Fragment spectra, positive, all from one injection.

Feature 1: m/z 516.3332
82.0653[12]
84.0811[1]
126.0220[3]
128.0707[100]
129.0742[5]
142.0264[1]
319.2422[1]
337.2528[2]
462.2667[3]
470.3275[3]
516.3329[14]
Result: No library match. Candidate ion formulas, none certain: C27H50NO6S+, score 0.46. Low-mass fragments fit 82.0653 C5H8N+. Observed at 3.6 min.

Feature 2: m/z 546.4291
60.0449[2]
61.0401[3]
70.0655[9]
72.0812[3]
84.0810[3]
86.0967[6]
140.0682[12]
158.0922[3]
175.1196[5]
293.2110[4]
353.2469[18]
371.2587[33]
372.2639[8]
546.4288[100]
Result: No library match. No formula scored well. Low-mass fragments fit 158.0922 C6H12N3O2+, 86.0967 C5H12N+, 84.0810 C5H10N+, 72.0812 C4H10N+, 70.0655 C4H8N+, 60.0449 C2H6NO+. Commonly read as 86.0967 (leucine or isoleucine immonium), 70.0655 (proline immonium), though other structures fit. Observed at 3.6 min.

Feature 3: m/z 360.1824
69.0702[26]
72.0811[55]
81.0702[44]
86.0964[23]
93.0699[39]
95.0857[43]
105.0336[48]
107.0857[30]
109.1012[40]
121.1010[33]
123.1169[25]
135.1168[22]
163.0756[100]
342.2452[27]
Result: Ion formula probably C20H26NO5+. A better scan would help confirm this. Confidence 0.79. Observed at 3.7 min.
Peak assignments: 163.0756 C10H11O2+ | 135.1168 C10H15+ | 123.1169 C9H15+ | 121.1010 C9H13+ | 109.1012 C8H13+ | 107.0857 C8H11+ | 105.0336 C7H5O+ | 95.0857 C7H11+ | 93.0699 C7H9+ | 81.0702 C6H9+ | 69.0702 C5H9+

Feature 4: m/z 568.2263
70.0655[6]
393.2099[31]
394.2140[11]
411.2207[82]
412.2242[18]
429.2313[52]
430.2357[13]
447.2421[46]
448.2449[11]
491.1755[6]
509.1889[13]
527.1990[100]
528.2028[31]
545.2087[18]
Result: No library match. No formula scored well. Low-mass fragments fit 70.0655 C4H8N+. Observed at 3.7 min.

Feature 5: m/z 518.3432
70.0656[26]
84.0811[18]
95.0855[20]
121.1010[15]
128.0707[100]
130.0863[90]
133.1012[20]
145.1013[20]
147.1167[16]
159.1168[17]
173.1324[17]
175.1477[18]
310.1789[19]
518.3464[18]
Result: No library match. Candidate ion formulas, none certain: C25H48N3O8+, score 0.14. Low-mass fragments fit 173.1324 C13H17+, 159.1168 C12H15+, 147.1167 C11H15+, 145.1013 C11H13+, 133.1012 C10H13+, 121.1010 C9H13+, 95.0855 C7H11+, 84.0811 C5H10N+, 70.0656 C4H8N+. Commonly read as 84.0811 (lysine or pipecolate immonium), 70.0656 (proline immonium), though other structures fit. Observed at 3.8 min.

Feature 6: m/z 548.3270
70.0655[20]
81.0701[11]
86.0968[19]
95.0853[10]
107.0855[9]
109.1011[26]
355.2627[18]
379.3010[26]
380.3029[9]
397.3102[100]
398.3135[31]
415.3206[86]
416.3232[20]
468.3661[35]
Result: Ion formula probably C27H50NO8S+. Observed at 3.8 min.

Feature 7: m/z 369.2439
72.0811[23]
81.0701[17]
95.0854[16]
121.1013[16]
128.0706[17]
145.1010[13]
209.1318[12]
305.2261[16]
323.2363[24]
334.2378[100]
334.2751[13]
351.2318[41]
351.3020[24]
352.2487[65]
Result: The ion is C24H33O3+. May be an in-source fragment. Observed at 3.8 min.

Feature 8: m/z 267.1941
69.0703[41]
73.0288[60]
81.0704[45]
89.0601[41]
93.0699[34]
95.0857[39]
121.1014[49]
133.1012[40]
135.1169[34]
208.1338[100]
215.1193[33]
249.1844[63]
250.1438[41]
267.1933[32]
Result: Ion formula probably C16H27O3+. Confidence 0.53. Observed at 3.9 min.
Peak assignments: 267.1933 C16H27O3+ precursor | 249.1844 C16H25O2+ loss of H2O | 135.1169 C10H15+ | 133.1012 C10H13+ | 121.1014 C9H13+ | 95.0857 C7H11+ | 93.0699 C7H9+ | 81.0704 C6H9+ | 73.0288 C3H5O2+ | 69.0703 C5H9+

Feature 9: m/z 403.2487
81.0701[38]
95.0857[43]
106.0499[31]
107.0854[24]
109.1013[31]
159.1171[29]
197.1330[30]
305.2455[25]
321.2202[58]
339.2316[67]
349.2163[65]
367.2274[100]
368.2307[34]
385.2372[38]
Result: Likely Dehydrocholic acid, CC(CCC(=O)O)C1CCC2C3C(=O)CC4CC(=O)CCC4(C)C3CC(=O)C12C or a close isomer (C24H34O5, [M+H]+). Likely class: Steroids and steroid derivatives. Confidence 0.76. Observed at 3.9 min.
Peak assignments: 385.2372 C24H33O4+ loss of H2O | 367.2274 C24H31O3+ loss of 2 H2O | 349.2163 C24H29O2+ loss of 3 H2O | 339.2316 C23H31O2+ loss of CH2O2 + H2O | 321.2202 C23H29O+ loss of CH6O4 | 197.1330 C15H17+ | 159.1171 C12H15+ | 109.1013 C8H13+ | 107.0854 C8H11+ | 95.0857 C7H11+ | 81.0701 C6H9+
Candidates for C24H34O5 [M+H]+, with the chance of each: Dehydrocholic acid, CC(CCC(=O)O)C1CCC2C3C(=O)CC4CC(=O)CCC4(C)C3CC(=O)C12C: 0.14 | CC(CCC(=O)O)C1CCC2C3CC(=O)C4CC(=O)CCC4(C)C3CC(=O)C12C: 0.06 | CC12C(=O)CC3C(C(=O)CC4(C)CC(=O)CCC34C)C1CCC2CCCC(=O)O: 0.05 | 3,12,15-Trioxo-5beta-cholan-24-oic Acid, CC(CCC(=O)O)C1CC(=O)C2C3CCC4CC(=O)CCC4(C)C3CC(=O)C12C: 0.04 | other: 0.71

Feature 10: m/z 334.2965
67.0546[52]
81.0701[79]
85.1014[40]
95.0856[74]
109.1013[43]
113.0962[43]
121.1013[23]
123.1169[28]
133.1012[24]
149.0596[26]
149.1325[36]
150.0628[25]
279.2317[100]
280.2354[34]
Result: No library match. Candidate ion formulas, none certain: C18H40NO4+, score 0.16. Low-mass fragments fit 133.1012 C10H13+, 123.1169 C9H15+, 121.1013 C9H13+, 109.1013 C8H13+, 95.0856 C7H11+, 85.1014 C6H13+, 81.0701 C6H9+, 67.0546 C5H7+. Observed at 4.0 min.

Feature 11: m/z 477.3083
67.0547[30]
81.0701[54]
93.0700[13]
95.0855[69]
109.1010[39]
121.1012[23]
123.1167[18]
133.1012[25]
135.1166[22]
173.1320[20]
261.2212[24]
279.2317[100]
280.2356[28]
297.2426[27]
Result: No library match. No formula scored well. Low-mass fragments fit 173.1320 C13H17+, 135.1166 C10H15+, 133.1012 C10H13+, 123.1167 C9H15+, 121.1012 C9H13+, 109.1010 C8H13+, 95.0855 C7H11+, 93.0700 C7H9+, 81.0701 C6H9+, 67.0547 C5H7+. Observed at 4.0 min.

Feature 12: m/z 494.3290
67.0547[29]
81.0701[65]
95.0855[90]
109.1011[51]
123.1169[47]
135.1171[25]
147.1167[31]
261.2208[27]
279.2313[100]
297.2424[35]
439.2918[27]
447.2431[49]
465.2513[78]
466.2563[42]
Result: Ion formula probably C28H48NO4S+. Confidence 0.57. Observed at 4.0 min.
Peak assignments: 439.2918 C28H41NOS+• | 297.2424 C18H33O3+ | 279.2313 C18H31O2+ | 261.2208 C18H29O+ | 147.1167 C11H15+ | 135.1171 C10H15+ | 123.1169 C9H15+ | 109.1011 C8H13+ | 95.0855 C7H11+ | 81.0701 C6H9+ | 67.0547 C5H7+

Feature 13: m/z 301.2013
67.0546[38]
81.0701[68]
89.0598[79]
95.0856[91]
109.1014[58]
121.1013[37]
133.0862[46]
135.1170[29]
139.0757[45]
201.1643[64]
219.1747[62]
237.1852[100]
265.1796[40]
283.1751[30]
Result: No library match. No formula scored well. Neutral losses: 2 H2O to 265.1796, CH2O2 + H2O to 237.1852. Low-mass fragments fit 135.1170 C10H15+, 133.0862 C6H13O3+, 121.1013 C9H13+, 109.1014 C8H13+, 95.0856 C7H11+, 89.0598 C4H9O2+, 81.0701 C6H9+, 67.0546 C5H7+. Commonly read as 133.0862 (polyethylene glycol unit), 89.0598 (polyethylene glycol unit), though other structures fit. Observed at 4.0 min.

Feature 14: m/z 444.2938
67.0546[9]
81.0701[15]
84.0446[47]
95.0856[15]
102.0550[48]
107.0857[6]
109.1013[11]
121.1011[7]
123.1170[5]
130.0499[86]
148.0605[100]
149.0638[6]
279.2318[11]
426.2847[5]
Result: Tentatively 2-(17-carboxyheptadecanoylamino)pentanedioic acid, O=C(O)CCCCCCCCCCCCCCCCC(=O)NC(CCC(=O)O)C(=O)O or a related isomer (C23H41NO7, [M+H]+). Likely class: Carboxylic acids and derivatives. Confidence 0.52. Observed at 4.0 min.
Peak assignments: 426.2847 C23H40NO6+ loss of H2O | 279.2318 C18H31O2+ | 148.0605 C5H10NO4+ | 130.0499 C5H8NO3+ | 123.1170 C9H15+ | 121.1011 C9H13+ | 109.1013 C8H13+ | 107.0857 C8H11+ | 102.0550 C4H8NO2+ | 95.0856 C7H11+ | 84.0446 C4H6NO+ | 81.0701 C6H9+ | 67.0546 C5H7+
Candidates for C23H41NO7 [M+H]+, with the chance of each: 2-(17-carboxyheptadecanoylamino)pentanedioic acid, O=C(O)CCCCCCCCCCCCCCCCC(=O)NC(CCC(=O)O)C(=O)O: 0.17 | O=C(O)CCC(NC(=O)CCCCCCCC1OC1CCCCCCCCO)C(=O)O (in silico): 0.05 | CCCCCCC(O)CC1OC1CCCCCCCC(=O)NC(CCC(=O)O)C(=O)O (in silico): 0.04 | other: 0.74

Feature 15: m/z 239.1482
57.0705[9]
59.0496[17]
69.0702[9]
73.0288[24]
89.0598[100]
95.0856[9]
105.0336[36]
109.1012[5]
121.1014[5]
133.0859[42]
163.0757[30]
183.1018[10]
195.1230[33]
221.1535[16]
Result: Tentatively pentaethylene glycol, OCCOCCOCCOCCOCCO (C10H22O6, [M+H]+). Likely class: Organooxygen compounds. A better scan would help confirm this. Confidence 0.60. Observed at 4.2 min.
Peak assignments: 195.1230 C8H19O5+ loss of C2H4O | 133.0859 C6H13O3+ | 121.1014 C9H13+ | 109.1012 C8H13+ | 105.0336 C7H5O+ | 95.0856 C7H11+ | 89.0598 C4H9O2+ | 73.0288 C3H5O2+ | 69.0702 C5H9+ | 59.0496 C3H7O+ | 57.0705 C4H9+
Candidates for C10H22O6 [M+H]+, with the chance of each: pentaethylene glycol, OCCOCCOCCOCCOCCO: 0.60 | other: 0.40

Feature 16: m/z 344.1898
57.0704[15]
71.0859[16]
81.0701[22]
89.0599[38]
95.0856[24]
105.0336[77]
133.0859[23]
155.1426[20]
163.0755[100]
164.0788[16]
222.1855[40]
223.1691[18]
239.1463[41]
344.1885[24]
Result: C17H30NO4S+; most likely C17H29NO4S as [M+H]+. No structure assigned. A better scan would help confirm this. Confidence 0.76. Observed at 4.2 min.
Peak assignments: 344.1885 C17H30NO4S+ precursor | 239.1463 C14H23OS+ | 223.1691 C14H23O2+ | 222.1855 C14H24NO+ | 163.0755 C10H11O2+ | 155.1426 C10H19O+ | 105.0336 C7H5O+ | 95.0856 C7H11+ | 81.0701 C6H9+ | 71.0859 C5H11+ | 57.0704 C4H9+

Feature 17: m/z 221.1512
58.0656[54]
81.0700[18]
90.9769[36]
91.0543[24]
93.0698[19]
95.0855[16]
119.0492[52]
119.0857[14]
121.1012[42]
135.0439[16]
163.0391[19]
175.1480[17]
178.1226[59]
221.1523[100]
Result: The ion is C12H22NaO2+. Another ion of the same compound would help confirm this. Observed at 4.4 min.

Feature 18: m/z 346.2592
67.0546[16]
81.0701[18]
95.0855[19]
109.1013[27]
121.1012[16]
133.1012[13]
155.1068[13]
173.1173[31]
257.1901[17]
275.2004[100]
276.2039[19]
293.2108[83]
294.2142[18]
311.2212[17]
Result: Tentatively the lipid FA 18:2;O3 (C18H32O5, [M+NH4]+). Confidence 0.69. Observed at 4.6 min.
Peak assignments: 311.2212 C18H31O4+ loss of H2O + NH3 | 293.2108 C18H29O3+ loss of 2 H2O + NH3 | 275.2004 C18H27O2+ loss of H9NO3 | 257.1901 C18H25O+ loss of H11NO4 | 173.1173 C9H17O3+ | 155.1068 C9H15O2+ | 133.1012 C10H13+ | 121.1012 C9H13+ | 109.1013 C8H13+ | 95.0855 C7H11+ | 81.0701 C6H9+ | 67.0546 C5H7+

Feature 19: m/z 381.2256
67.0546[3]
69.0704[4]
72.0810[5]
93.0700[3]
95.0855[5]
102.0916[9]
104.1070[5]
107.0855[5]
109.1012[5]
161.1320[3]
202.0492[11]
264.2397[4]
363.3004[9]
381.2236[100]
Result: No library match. No formula scored well. Low-mass fragments fit 161.1320 C12H17+, 109.1012 C8H13+, 107.0855 C8H11+, 104.1070 C5H14NO+, 102.0916 C5H12NO+, 95.0855 C7H11+, 93.0700 C7H9+, 72.0810 C4H10N+, 69.0704 C5H9+, 67.0546 C5H7+. Commonly read as 104.1070 (choline), though other structures fit. Observed at 4.6 min.

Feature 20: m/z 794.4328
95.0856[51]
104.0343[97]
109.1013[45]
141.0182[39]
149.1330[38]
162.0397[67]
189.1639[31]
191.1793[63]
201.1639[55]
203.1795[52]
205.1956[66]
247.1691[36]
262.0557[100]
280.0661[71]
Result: C41H64NO14+; most likely C41H63NO14 as [M+H]+. No structure assigned. Likely class: Prenol lipids. Confidence 0.85. Observed at 4.6 min.
Peak assignments: 280.0661 C9H14NO9+ | 262.0557 C9H12NO8+ | 247.1691 C16H23O2+ | 205.1956 C15H25+ | 203.1795 C15H23+ | 201.1639 C15H21+ | 191.1793 C14H23+ | 189.1639 C14H21+ | 162.0397 C5H8NO5+ | 149.1330 C11H17+ | 141.0182 C6H5O4+ | 109.1013 C8H13+ | 104.0343 C3H6NO3+ | 95.0856 C7H11+

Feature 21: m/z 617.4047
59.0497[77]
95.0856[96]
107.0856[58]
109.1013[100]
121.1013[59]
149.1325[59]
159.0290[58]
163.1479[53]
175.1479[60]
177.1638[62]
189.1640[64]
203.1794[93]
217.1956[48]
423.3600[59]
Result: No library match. No formula scored well. Low-mass fragments fit 163.1479 C12H19+, 149.1325 C11H17+, 121.1013 C9H13+, 109.1013 C8H13+, 107.0856 C8H11+, 95.0856 C7H11+, 59.0497 C3H7O+. Observed at 4.8 min.

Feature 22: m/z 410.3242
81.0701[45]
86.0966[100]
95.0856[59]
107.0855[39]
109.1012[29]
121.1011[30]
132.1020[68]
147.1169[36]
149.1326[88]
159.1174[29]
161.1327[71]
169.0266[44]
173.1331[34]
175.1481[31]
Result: Ion formula probably C24H44NO4+. Likely class: Steroids and steroid derivatives. Confidence 0.66. Observed at 4.9 min.
Peak assignments: 175.1481 C13H19+ | 173.1331 C13H17+ | 161.1327 C12H17+ | 159.1174 C12H15+ | 149.1326 C11H17+ | 147.1169 C11H15+ | 132.1020 C6H14NO2+ | 121.1011 C9H13+ | 109.1012 C8H13+ | 107.0855 C8H11+ | 95.0856 C7H11+ | 86.0966 C5H12N+ | 81.0701 C6H9+

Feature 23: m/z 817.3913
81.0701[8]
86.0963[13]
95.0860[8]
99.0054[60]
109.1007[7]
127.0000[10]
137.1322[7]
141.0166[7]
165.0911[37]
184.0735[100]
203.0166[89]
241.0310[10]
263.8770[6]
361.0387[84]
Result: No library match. No formula scored well. Low-mass fragments fit 137.1322 C10H17+, 109.1007 C8H13+, 95.0860 C7H11+, 86.0963 C5H12N+, 81.0701 C6H9+. Observed at 5.0 min.

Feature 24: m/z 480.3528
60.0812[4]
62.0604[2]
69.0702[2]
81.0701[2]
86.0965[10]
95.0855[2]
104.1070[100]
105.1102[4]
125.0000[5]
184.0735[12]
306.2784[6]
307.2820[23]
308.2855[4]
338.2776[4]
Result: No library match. No formula scored well. Low-mass fragments fit 104.1070 C5H14NO+, 86.0965 C5H12N+. Commonly read as 104.1070 (choline), though other structures fit. Observed at 5.1 min.

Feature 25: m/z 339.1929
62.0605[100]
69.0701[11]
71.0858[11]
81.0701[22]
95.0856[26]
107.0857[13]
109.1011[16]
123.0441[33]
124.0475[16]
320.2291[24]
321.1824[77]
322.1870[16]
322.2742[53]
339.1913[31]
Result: C20H28NaO3+; most likely C20H28O3 as [M+Na]+. No structure assigned. Confidence 0.95. Observed at 5.1 min.
Peak assignments: 339.1913 C20H28NaO3+ precursor | 321.1824 C20H26NaO2+ loss of H2O | 123.0441 C7H7O2+ | 109.1011 C8H13+ | 107.0857 C8H11+ | 95.0856 C7H11+ | 81.0701 C6H9+ | 71.0858 C5H11+ | 69.0701 C5H9+

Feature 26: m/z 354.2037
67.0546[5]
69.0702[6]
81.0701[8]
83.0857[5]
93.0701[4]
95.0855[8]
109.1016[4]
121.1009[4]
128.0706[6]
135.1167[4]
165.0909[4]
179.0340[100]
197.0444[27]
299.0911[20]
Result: C20H29NNaO3+; most likely C20H29NO3 as [M+Na]+. No structure assigned. Another ion of the same compound would help confirm this. Confidence 0.71. Observed at 5.1 min.
Peak assignments: 197.0444 C10H8NNaO2+• | 128.0706 C6H10NO2+ | 121.1009 C9H13+ | 95.0855 C7H11+ | 93.0701 C7H9+ | 83.0857 C6H11+ | 81.0701 C6H9+ | 69.0702 C5H9+ | 67.0546 C5H7+

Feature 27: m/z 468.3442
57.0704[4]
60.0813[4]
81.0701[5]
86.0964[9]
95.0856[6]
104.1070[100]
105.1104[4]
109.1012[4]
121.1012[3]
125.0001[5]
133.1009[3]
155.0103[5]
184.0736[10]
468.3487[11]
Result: Probably LPC O-15:0, C23H50NO6P, as [M+H]+. Confidence 0.73. Observed at 5.1 min.
Peak assignments: 468.3487 C23H51NO6P+ precursor | 184.0736 C5H15NO4P+ | 155.0103 C3H8O5P+ | 125.0001 C2H6O4P+ | 104.1070 C5H14NO+ | 95.0856 C7H11+ | 86.0964 C5H12N+ | 81.0701 C6H9+

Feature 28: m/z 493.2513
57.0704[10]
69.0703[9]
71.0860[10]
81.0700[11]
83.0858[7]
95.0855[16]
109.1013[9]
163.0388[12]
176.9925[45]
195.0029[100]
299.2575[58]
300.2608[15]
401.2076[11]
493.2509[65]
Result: Probably LPG 15:0, C21H43O9P, as [M+Na]+. Confidence 0.88. Observed at 5.1 min.
Peak assignments: 493.2509 C21H43NaO9P+ precursor | 299.2575 C18H35O3+ | 195.0029 C3H9NaO6P+ | 176.9925 C3H7NaO5P+ | 163.0388 C9H7O3+ | 109.1013 C8H13+ | 95.0855 C7H11+ | 83.0858 C6H11+ | 81.0700 C6H9+ | 71.0860 C5H11+ | 69.0703 C5H9+ | 57.0704 C4H9+

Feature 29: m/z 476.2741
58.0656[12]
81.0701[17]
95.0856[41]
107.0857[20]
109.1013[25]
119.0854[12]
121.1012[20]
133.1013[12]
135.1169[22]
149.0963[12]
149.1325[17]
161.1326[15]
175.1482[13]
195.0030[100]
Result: Probably LPE 16:0, C21H44NO7P, as [M+Na]+. Confidence 0.71. Observed at 5.1 min.
Peak assignments: 195.0030 C3H9NaO6P+ | 175.1482 C13H19+ | 161.1326 C12H17+ | 149.1325 C11H17+ | 149.0963 C10H13O+ | 135.1169 C10H15+ | 133.1013 C10H13+ | 121.1012 C9H13+ | 119.0854 C9H11+ | 109.1013 C8H13+ | 107.0857 C8H11+ | 95.0856 C7H11+ | 81.0701 C6H9+ | 58.0656 C3H8N+

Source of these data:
Sample origin: Mus musculus
Instrument: QExactive
Strain: DBA/2J
Time: 1 week
Material: feces
Data set: Mouse Paroxetine administration
MassIVE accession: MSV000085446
